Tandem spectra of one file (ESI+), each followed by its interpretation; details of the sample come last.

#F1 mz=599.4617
Large [> 50 %]: 599.460 [precursor] | Medium [10–50 %]: 67.054 [C5H7+], 81.070 [C6H9+], 95.085 [C7H11+], 109.101 [C8H13+], 225.075 [C11H13O5+], 319.223 [C18H32NaO3+] | Small [≤ 10 %]: 55.054 [C4H7+], 57.070 [C4H9+], 60.044, 69.070 [C5H9+], 79.054 [C6H7+], 83.085 [C6H11+], 93.070 [C7H9+], 97.101 [C7H13+], 105.069 [C8H9+], 107.085 [C8H11+], 119.085 [C9H11+], 121.101 [C9H13+], 123.116 [C9H15+], 133.100 [C10H13+], 320.226
Best ion formula, uncertain: C36H64NaO5+. tR 9.7 min.

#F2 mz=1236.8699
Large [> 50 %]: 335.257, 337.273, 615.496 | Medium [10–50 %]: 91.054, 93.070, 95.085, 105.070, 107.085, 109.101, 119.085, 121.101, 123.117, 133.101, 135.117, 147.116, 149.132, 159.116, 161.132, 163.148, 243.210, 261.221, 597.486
Low-mass fragments fit 163.148 C12H19+, 161.132 C12H17+, 159.116 C12H15+, 149.132 C11H17+, 147.116 C11H15+, 135.117 C10H15+, 133.101 C10H13+, 123.117 C9H15+, 121.101 C9H13+, 119.085 C9H11+, 109.101 C8H13+, 107.085 C8H11+, 105.070 C8H9+, 95.085 C7H11+, 93.070 C7H9+, 91.054 C7H7+. tR 9.7 min.

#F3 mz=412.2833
Large [> 50 %]: 182.117 [C10H16NO2+], 214.107 | Medium [10–50 %]: 170.117 [C9H16NO2+], 213.163 [C16H21+], 225.163 [C17H21+], 394.273 [C26H36NO2+], 412.283 [precursor] | Small [≤ 10 %]: 69.070 [C5H9+], 95.085 [C7H11+], 97.065 [C6H9O+], 109.101 [C8H13+], 119.085 [C9H11+], 143.085 [C11H11+], 183.121, 196.096 [C10H14NO3+], 196.133 [C11H18NO2+], 201.163 [C15H21+], 215.110, 217.194 [C16H25+], 224.164 [C13H22NO2+], 231.174 [C16H23O+], 384.289 [C25H38NO2+]
Ion formula C26H38NO3+; adduct and structure open. Class: Prenol lipids. tR 9.7 min.

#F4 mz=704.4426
Large [> 50 %]: 704.437 | Medium [10–50 %]: 350.193 | Small [≤ 10 %]: 57.070, 59.049, 69.070, 71.085, 81.069, 83.085, 95.085, 109.100, 125.095, 184.072, 210.148, 227.127, 232.129, 250.140, 351.195, 365.226, 368.201, 421.255, 477.288, 577.343
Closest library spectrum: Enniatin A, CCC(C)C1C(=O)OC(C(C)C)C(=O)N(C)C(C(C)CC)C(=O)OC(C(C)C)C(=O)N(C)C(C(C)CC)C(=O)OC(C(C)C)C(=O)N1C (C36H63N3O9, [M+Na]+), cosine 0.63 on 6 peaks; too weak to name it. Candidate ion formulas, none certain: C36H63N3NaO9+, score 0.10. Low-mass fragments fit 95.085 C7H11+, 83.085 C6H11+, 81.069 C6H9+, 71.085 C5H11+, 69.070 C5H9+, 59.049 C3H7O+, 57.070 C4H9+. tR 9.7 min.

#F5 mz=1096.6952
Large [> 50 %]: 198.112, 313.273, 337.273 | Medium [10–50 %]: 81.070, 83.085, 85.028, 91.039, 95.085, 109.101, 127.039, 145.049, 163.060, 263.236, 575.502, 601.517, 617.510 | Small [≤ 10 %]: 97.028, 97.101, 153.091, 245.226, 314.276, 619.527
Low-mass fragments fit 163.060 C6H11O5+, 145.049 C6H9O4+, 127.039 C6H7O3+, 109.101 C8H13+, 97.101 C7H13+, 97.028 C5H5O2+, 95.085 C7H11+, 91.039 C3H7O3+, 85.028 C4H5O2+, 83.085 C6H11+, 81.070 C6H9+. Commonly read as 163.060 (hexose oxonium), though other structures fit. tR 9.7 min.

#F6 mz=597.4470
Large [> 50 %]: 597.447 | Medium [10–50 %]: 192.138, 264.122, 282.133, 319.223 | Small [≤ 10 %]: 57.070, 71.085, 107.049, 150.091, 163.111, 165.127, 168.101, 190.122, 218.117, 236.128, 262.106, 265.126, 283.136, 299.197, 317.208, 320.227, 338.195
Best ion formula, uncertain: C36H62NaO5+. tR 9.7 min.

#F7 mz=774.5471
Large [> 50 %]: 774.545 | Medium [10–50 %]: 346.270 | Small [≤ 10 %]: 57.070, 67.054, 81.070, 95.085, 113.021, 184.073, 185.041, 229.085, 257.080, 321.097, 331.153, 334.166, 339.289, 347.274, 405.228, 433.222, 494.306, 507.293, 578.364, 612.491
Low-mass fragments fit 95.085 C7H11+, 81.070 C6H9+, 67.054 C5H7+, 57.070 C4H9+. tR 9.7 min.

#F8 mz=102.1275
Large [> 50 %]: 102.128 [precursor] | Medium [10–50 %]: 74.096 [C4H12N+] | Small [≤ 10 %]: 56.050, 57.070 [C4H9+], 58.065 [C3H8N+], 59.061, 60.044, 60.056, 60.064, 72.081 [C4H10N+], 74.060, 84.081, 85.028, 85.065
[M+H]+ of C6H15N; best candidate, uncertain: Triethylamine, CCN(CC)CC. tR 9.7 min.
Possible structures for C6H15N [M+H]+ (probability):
  Triethylamine, CCN(CC)CC (0.61)
  N,N-dimethylbutylamine, CCCCN(C)C (0.04)
  hexylamine, CCCCCCN (0.03)
  not listed (0.32)

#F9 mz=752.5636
Large [> 50 %]: 81.070 [C6H9+], 95.085 [C7H11+], 257.226 [C19H29+], 280.263 [C18H34NO+] | Medium [10–50 %]: 60.045 [C2H6NO+], 67.054 [C5H7+], 69.070 [C5H9+], 83.085 [C6H11+], 97.101 [C7H13+], 105.070 [C8H9+], 109.101 [C8H13+], 119.085 [C9H11+], 123.117 [C9H15+], 131.085 [C10H11+], 133.101 [C10H13+], 145.101 [C11H13+], 159.116 [C12H15+], 173.132 [C13H17+], 274.252 [C19H32N+], 275.235, 554.491 [C37H64NO2+], 572.502 [C37H66NO3+]
Probably HexCer 37:4;O3, C43H77NO9, as [M+H]+. tR 9.7 min.

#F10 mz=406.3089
Large [> 50 %]: 406.309 [precursor] | Medium [10–50 %]: 69.070 [C5H9+], 154.049, 210.112 | Small [≤ 10 %]: 57.070 [C4H9+], 81.070 [C6H9+], 83.085 [C6H11+], 95.085 [C7H11+], 107.085 [C8H11+], 109.101 [C8H13+], 121.101 [C9H13+], 123.116 [C9H15+], 155.085 [C12H11+], 168.066, 195.117 [C15H15+], 209.132 [C16H17+], 251.179 [C19H23+], 254.153 [C17H20NO+], 280.168 [C19H22NO+], 282.185 [C19H24NO+], 362.284 [C26H36N+], 388.298 [C28H38N+]
Best ion formula, uncertain: C28H40NO+. Another ion of the same compound would help confirm this. tR 9.7 min.

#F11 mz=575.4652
Large [> 50 %]: 67.054 [C5H7+], 81.070 [C6H9+], 95.085 [C7H11+], 109.101 [C8H13+] | Medium [10–50 %]: 55.054 [C4H7+], 57.070 [C4H9+], 69.070 [C5H9+], 71.085 [C5H11+], 79.054 [C6H7+], 83.085 [C6H11+], 85.101 [C6H13+], 93.070 [C7H9+], 97.101 [C7H13+], 107.085 [C8H11+], 121.101 [C9H13+], 123.116 [C9H15+], 133.101 [C10H13+], 135.117 [C10H15+], 137.132 [C10H17+], 163.038 [C9H7O3+], 276.268, 279.231 [C18H31O2+]
Best ion formula, uncertain: C36H63O5+. Class: Glycerolipids. tR 9.8 min.

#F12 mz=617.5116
Large [> 50 %]: 81.070 [C6H9+], 95.085 [C7H11+], 617.512 [precursor] | Medium [10–50 %]: 55.054 [C4H7+], 57.070 [C4H9+], 67.054 [C5H7+], 69.070 [C5H9+], 79.054 [C6H7+], 83.085 [C6H11+], 93.070 [C7H9+], 97.101 [C7H13+], 107.085 [C8H11+], 109.101 [C8H13+], 119.085 [C9H11+], 121.101 [C9H13+], 123.117 [C9H15+], 133.101 [C10H13+], 135.117 [C10H15+], 149.132 [C11H17+], 163.148 [C12H19+], 339.288 [C21H39O3+], 599.502 [C39H67O4+]
Best ion formula, uncertain: C39H69O5+. tR 9.8 min.

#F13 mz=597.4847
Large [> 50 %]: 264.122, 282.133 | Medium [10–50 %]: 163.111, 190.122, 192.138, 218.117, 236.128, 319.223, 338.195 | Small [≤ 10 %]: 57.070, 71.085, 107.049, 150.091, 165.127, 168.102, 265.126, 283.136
Best ion formula, uncertain: C39H65O4+. This scan alone may not settle the call. Some main peaks are unassigned, so the spectrum may be mixed. tR 9.8 min.

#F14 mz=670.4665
Large [> 50 %]: 119.085 [C9H11+] | Medium [10–50 %]: 57.070 [C4H9+], 67.054 [C5H7+], 69.070 [C5H9+], 71.085 [C5H11+], 81.070 [C6H9+], 83.085 [C6H11+], 95.085 [C7H11+], 97.101 [C7H13+], 107.085 [C8H11+], 109.101 [C8H13+], 111.044 [C6H7O2+], 123.116 [C9H15+], 129.054 [C6H9O3+], 135.080 [C9H11O+], 239.237 [C16H31O+], 337.273 [C21H37O3+], 355.283 [C21H39O4+], 385.293 [C22H41O5+], 617.509 | Small [≤ 10 %]: 85.101 [C6H13+], 333.202
Likely formula C40H60O7 ([M+NH4]+, ion C40H64NO7+). This scan alone may not settle the call. tR 9.8 min.

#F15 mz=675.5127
Large [> 50 %]: 675.515 [precursor] | Medium [10–50 %]: 339.250 [C18H36NaO4+] | Small [≤ 10 %]: 57.070 [C4H9+], 67.054 [C5H7+], 69.070 [C5H9+], 81.070 [C6H9+], 83.085 [C6H11+], 93.070 [C7H9+], 95.085 [C7H11+], 105.070 [C8H9+], 107.085 [C8H11+], 109.101 [C8H13+], 121.101 [C9H13+], 199.132 [C11H19O3+], 219.174 [C15H23O+], 275.201, 311.294 [C20H39O2+], 337.273 [C21H37O3+], 340.251, 395.276 [C21H40NaO5+], 396.280, 611.462
Best ion formula, uncertain: C39H72NaO7+. tR 9.8 min.

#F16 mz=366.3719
Large [> 50 %]: 69.070 [C5H9+], 83.085 [C6H11+], 97.101 [C7H13+], 366.372 [precursor] | Medium [10–50 %]: 55.054 [C4H7+], 57.070 [C4H9+], 67.054 [C5H7+], 71.085 [C5H11+], 81.070 [C6H9+], 85.101 [C6H13+], 95.085 [C7H11+], 97.065 [C6H9O+], 100.075 [C5H10NO+], 109.101 [C8H13+], 111.080 [C7H11O+], 111.117 [C8H15+], 114.091 [C6H12NO+], 121.101 [C9H13+], 135.117 [C10H15+], 149.132 [C11H17+], 331.335 [C24H43+], 349.345 [C24H45O+]
Likely formula C24H47NO ([M+H]+, ion C24H48NO+). Class: Fatty Acyls. tR 9.8 min.

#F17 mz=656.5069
Large [> 50 %]: 109.101 [C8H13+], 383.242 [C21H35O6+], 467.372 [C28H51O5+] | Medium [10–50 %]: 57.070 [C4H9+], 67.054 [C5H7+], 71.085 [C5H11+], 81.070 [C6H9+], 83.085 [C6H11+], 95.085 [C7H11+], 155.106 [C9H15O2+], 173.117 [C9H17O3+], 468.375 | Small [≤ 10 %]: 69.070 [C5H9+], 85.101 [C6H13+], 119.085 [C9H11+], 137.096 [C9H13O+], 239.237 [C16H31O+], 384.246
Likely formula C37H66O8 ([M+NH4]+, ion C37H70NO8+). Class: Glycerolipids. tR 9.8 min.

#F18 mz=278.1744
Large [> 50 %]: 278.174 [precursor] | Medium [10–50 %]: 140.034 [C6H6NO3+] | Small [≤ 10 %]: 55.054 [C4H7+], 59.049 [C3H7O+], 67.054 [C5H7+], 69.070 [C5H9+], 79.054 [C6H7+], 81.070 [C6H9+], 93.070 [C7H9+], 95.085 [C7H11+], 97.101 [C7H13+], 107.085 [C8H11+], 109.101 [C8H13+], 121.101 [C9H13+], 123.116 [C9H15+], 135.116 [C10H15+], 154.049 [C7H8NO3+], 168.065 [C8H10NO3+], 182.081 [C9H12NO3+], 208.096 [C11H14NO3+], 217.085, 219.056
Likely formula C16H23NO3 ([M+H]+, ion C16H24NO3+). tR 9.9 min.
Possible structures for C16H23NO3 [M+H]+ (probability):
  Cordypyridone B, C=CC1(C)CC(C)CC(C)C1c1c(O)ccn(O)c1=O (0.33)
  CC1CC(C)C2c3c(ccn(O)c3=O)OC(C)C2(C)C1 (0.16)
  C=CCC1CC(C)CC(C)C1c1c(O)ccn(O)c1=O (0.12)
  Hypocrellutin A, CC1CC(C)C2c3c(ccn(O)c3=O)OC(C)(C1)C2C (0.10)
  not listed (0.29)

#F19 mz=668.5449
Large [> 50 %]: 67.054 [C5H7+], 69.070 [C5H9+], 81.070 [C6H9+], 95.085 [C7H11+], 109.101 [C8H13+], 339.288 [C21H39O3+], 493.387 [C30H53O5+], 533.419 | Medium [10–50 %]: 55.054 [C4H7+], 60.045, 71.085 [C5H11+], 79.054 [C6H7+], 83.085 [C6H11+], 93.070 [C7H9+], 97.101 [C7H13+], 107.085 [C8H11+], 121.101 [C9H13+], 135.117 [C10H15+], 149.132 [C11H17+], 229.143 [C12H21O4+], 277.216 [C18H29O2+], 351.252 [C21H35O4+]
Best ion formula, uncertain: C39H74NO7+. tR 9.9 min.

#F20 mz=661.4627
Large [> 50 %]: 661.462 [precursor] | Medium [10–50 %]: 109.101 [C8H13+], 405.223 [C21H34NaO6+], 489.354 [C28H50NaO5+] | Small [≤ 10 %]: 57.070 [C4H9+], 67.054 [C5H7+], 69.070 [C5H9+], 71.085 [C5H11+], 81.070 [C6H9+], 83.085 [C6H11+], 85.101 [C6H13+], 95.085 [C7H11+], 119.085 [C9H11+], 137.096 [C9H13O+], 173.117 [C9H17O3+], 177.088 [C9H14NaO2+], 195.099 [C9H16NaO3+], 383.240 [C19H36NaO6+], 406.224, 467.371, 490.357
Best ion formula, uncertain: C37H66NaO8+. tR 9.9 min.

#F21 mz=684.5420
Large [> 50 %]: 119.085 [C9H11+] | Medium [10–50 %]: 60.045 [C2H6NO+], 67.054 [C5H7+], 109.101 [C8H13+], 264.268 [C18H34N+], 282.279 [C18H36NO+], 300.289 [C18H38NO2+], 309.132 [C16H21O6+], 384.245, 494.392, 666.637 | Small [≤ 10 %]: 69.070 [C5H9+], 71.085 [C5H11+], 81.070 [C6H9+], 95.085 [C7H11+], 173.117 [C9H17O3+], 210.148 [C12H20NO2+], 235.133 [C14H19O3+], 265.250, 383.241 [C21H35O6+], 495.394, 648.625
Best ion formula, uncertain: C39H74NO8+. This scan alone may not settle the call. tR 9.9 min.

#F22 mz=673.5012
Large [> 50 %]: 119.085 [C9H11+], 673.498 [precursor] | Medium [10–50 %]: 120.089, 335.219 [C18H32NaO4+] | Small [≤ 10 %]: 95.085 [C7H11+], 121.092, 391.244 [C21H36NaO5+]
Best ion formula, uncertain: C39H70NaO7+. tR 9.9 min.

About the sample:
Organism or sample type: Alternaria
Instrument: Q Exactive
Extract: ethyl acetate
Method: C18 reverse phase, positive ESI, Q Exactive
Material: fungal culture extract
Time: 3 weeks
Project: Chemical and Genetic Fungal Diversity
Repository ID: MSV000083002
